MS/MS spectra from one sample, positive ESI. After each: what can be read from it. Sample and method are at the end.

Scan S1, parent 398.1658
m/z 73.066 40 [C4H9O+], 79.022 31, 101.024 26 [C4H5O3+], 101.060 33 [C5H9O2+], 103.040 29 [C4H7O3+], 117.055 45 [C5H9O3+], 129.055 35 [C6H9O3+], 143.071 62, 145.050 100 [C6H9O4+], 175.060 32 [C7H11O5+], 185.081 25 [C9H13O4+], 189.076 50 [C8H13O5+], 222.995 49, 345.117 30 [C15H21O9+ loss of 2 H2O + NH3]
Annotation?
Best ion formula, uncertain: C15H28NO11+. This scan alone may not settle the call. Estimated probability 0.69. RT = 2.0 min

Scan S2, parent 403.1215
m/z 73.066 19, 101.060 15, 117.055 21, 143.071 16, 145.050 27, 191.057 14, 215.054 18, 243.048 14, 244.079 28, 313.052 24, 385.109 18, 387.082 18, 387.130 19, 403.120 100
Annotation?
Low-mass fragments fit 117.055 C5H9O3+, 101.060 C5H9O2+, 73.066 C4H9O+. RT = 2.0 min

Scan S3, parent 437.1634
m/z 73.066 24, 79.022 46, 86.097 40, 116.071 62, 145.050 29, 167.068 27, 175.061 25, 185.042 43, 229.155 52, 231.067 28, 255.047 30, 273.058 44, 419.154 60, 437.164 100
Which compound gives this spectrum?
Neutral losses: H2O to 419.154. Low-mass fragments fit 116.071 C5H10NO2+, 86.097 C5H12N+, 73.066 C4H9O+. RT = 2.0 min

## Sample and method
Source: Fusarium fujikuroi
Acquired on: Q Exactive
Material: culture extract
Medium: high-nitrogen ICI medium (60 mM NH4NO3)
Treatment: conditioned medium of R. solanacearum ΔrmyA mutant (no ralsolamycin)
Dataset: Fusarium
